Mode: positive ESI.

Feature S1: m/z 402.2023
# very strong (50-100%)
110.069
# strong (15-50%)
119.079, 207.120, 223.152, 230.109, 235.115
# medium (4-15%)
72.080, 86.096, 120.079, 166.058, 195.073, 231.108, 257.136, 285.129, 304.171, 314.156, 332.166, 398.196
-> By mass alone: 119.079 C4H11N2O2+, 86.096 C5H12N+, 72.080 C4H10N+. Retention 3.1 min.

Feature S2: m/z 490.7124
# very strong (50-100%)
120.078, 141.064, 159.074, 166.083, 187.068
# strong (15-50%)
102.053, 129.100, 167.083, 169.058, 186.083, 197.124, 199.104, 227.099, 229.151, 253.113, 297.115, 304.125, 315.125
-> By mass alone: 102.053 C4H8NO2+. Retention 3.1 min.

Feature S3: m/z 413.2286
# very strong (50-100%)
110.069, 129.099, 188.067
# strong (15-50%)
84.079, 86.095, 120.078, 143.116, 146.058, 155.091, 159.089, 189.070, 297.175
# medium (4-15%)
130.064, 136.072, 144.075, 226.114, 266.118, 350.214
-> By mass alone: 130.064 C9H8N+, 86.095 C5H12N+, 84.079 C5H10N+. Commonly read as 86.095 (leucine or isoleucine immonium), 84.079 (lysine or pipecolate immonium), though other structures fit. Retention 3.1 min.

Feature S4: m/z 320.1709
# very strong (50-100%)
110.069 [C5H8N3+]
# strong (15-50%)
86.096 [C5H12N+], 120.078, 167.090 [C7H11N4O+ (C8H11NO2 lost)], 187.141, 188.068, 195.085 [C8H11N4O2+ (C7H11NO lost)]
# medium (4-15%)
74.060 [C3H8NO+], 122.070 [C6H8N3+ (C9H14N2O3 lost)], 142.121 [C8H16NO+ (C7H6N4O2 lost)], 146.057 [C7H6N4+•], 159.089, 175.115, 178.058 [C8H8N3O2+ (C7H14N2O lost)], 264.107 [C11H14N5O3+ (C4H8 lost)], 277.135, 305.155, 310.112
-> Best ion formula, uncertain: C15H22N5O3+. This spectrum alone may not be enough to confirm it. (p = 0.63). Retention 3.1 min.
Candidates for C15H21N5O3 [M+H]+, with the chance of each: 0.33 N=C(N)NCCCC1NC(=O)C(Cc2ccc(O)cc2)NC1=O; 0.67 not listed

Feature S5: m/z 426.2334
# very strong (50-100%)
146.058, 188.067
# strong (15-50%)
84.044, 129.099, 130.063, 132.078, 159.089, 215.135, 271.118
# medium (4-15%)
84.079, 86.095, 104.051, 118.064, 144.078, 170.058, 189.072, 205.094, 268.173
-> By mass alone: 118.064 C8H8N+, 86.095 C5H12N+, 84.079 C5H10N+, 84.044 C4H6NO+. Commonly read as 84.044 (glutamate or glutamine fragment), though other structures fit. Retention 3.1 min.

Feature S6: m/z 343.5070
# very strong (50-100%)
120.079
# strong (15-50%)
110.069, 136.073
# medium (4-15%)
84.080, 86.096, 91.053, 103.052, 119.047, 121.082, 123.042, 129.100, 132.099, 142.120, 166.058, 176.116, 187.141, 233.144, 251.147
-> By mass alone: 91.053 C7H7+, 86.096 C5H12N+. Retention 3.2 min.

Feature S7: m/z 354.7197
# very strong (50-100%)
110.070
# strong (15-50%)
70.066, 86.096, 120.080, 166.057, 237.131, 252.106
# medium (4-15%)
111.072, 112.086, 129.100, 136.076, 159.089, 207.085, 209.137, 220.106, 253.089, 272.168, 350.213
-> By mass alone: 86.096 C5H12N+. Commonly read as 86.096 (leucine or isoleucine immonium), though other structures fit. Retention 3.2 min.

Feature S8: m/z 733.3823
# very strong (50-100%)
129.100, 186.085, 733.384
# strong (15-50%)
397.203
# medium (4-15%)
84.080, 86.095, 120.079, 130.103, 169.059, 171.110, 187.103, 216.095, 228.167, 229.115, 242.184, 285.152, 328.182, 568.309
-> By mass alone: 86.095 C5H12N+, 84.080 C5H10N+. Retention 3.2 min.

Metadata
Sample origin: Mus musculus
Instrument: impact
Preparation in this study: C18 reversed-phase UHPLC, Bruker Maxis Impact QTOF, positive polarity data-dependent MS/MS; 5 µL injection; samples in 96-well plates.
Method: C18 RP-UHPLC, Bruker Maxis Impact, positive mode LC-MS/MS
